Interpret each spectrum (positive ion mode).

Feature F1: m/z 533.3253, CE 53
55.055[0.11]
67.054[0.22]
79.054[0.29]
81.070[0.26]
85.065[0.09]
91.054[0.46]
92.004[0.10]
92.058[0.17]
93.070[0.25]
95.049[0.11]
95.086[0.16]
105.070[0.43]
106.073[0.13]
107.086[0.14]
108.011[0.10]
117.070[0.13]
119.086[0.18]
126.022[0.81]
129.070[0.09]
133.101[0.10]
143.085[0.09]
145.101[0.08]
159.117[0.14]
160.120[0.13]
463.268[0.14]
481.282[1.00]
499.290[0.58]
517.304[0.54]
Best ion formula, uncertain: C26H49N2O7S+. Retention time: 4.8 min.

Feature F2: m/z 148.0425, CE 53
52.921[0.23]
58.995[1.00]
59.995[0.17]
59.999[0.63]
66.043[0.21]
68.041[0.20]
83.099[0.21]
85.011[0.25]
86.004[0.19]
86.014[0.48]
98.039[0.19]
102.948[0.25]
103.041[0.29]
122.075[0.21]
Best ion formula, uncertain: C5H10NO2S+. Some main peaks are unassigned, so the spectrum may be mixed. Retention time: 4.8 min.

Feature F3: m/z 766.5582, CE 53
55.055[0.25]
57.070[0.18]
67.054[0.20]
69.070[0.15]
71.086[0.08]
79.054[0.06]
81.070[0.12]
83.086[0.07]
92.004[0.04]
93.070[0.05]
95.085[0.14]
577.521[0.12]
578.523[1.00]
Ion formula C40H81NO10P+; adduct and structure open. Class: Glycerophospholipids. This scan alone may not settle the call. Retention time: 4.8 min.

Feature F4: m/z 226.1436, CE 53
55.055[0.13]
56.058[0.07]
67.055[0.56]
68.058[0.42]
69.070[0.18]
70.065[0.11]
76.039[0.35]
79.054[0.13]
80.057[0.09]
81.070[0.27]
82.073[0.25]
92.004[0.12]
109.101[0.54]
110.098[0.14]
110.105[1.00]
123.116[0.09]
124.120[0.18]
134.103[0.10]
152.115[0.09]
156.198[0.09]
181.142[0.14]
Best ion formula, uncertain: C12H20NO3+. Retention time: 4.9 min.

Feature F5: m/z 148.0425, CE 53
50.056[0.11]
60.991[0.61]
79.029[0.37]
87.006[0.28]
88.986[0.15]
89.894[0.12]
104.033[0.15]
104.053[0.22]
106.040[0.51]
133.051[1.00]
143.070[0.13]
Mass differences fit CO2 to 104.053. Best ion formula, uncertain: C5H10NO2S+. This scan alone may not settle the call. Some main peaks are unassigned, so the spectrum may be mixed. Retention time: 4.8 min.

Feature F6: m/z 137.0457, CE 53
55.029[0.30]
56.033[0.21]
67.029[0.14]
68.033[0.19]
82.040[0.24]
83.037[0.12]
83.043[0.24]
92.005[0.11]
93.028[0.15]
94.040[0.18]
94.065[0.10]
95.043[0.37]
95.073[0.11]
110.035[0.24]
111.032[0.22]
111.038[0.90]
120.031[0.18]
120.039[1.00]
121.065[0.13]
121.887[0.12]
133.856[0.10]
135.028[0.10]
Mass differences fit HCN to 110.035, HNCO to 94.040. Ion C5H5N4O+, likely [M+H]+ of C5H4N4O; structure open. Some main peaks are unassigned, so the spectrum may be mixed. Retention time: 4.8 min.

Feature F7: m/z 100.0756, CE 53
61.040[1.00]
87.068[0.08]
Best ion formula, uncertain: C5H10NO+. Some main peaks are unassigned, so the spectrum may be mixed. Retention time: 4.8 min.

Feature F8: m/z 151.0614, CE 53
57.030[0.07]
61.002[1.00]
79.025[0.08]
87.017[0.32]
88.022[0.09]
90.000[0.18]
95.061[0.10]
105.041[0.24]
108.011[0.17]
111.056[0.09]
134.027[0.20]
Ion formula C6H7N4O+; adduct and structure open. This scan alone may not settle the call. Some main peaks are unassigned, so the spectrum may be mixed. Retention time: 4.8 min.

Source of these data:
Organism: Mus musculus
Instrument: Thermo Q Exactive Orbitrap
Preparation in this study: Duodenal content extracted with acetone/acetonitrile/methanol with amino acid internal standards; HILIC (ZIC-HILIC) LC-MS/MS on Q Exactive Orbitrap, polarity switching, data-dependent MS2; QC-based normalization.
Treatment: vehicle (saline)
Time: 4 h after injection
Material: duodenum intestinal content
This injection: chromatography: HILIC; Merck SeQuant ZIC-HILIC (150 x 2.1 mm, 5 µm); treatment group: Vehicle
Dataset: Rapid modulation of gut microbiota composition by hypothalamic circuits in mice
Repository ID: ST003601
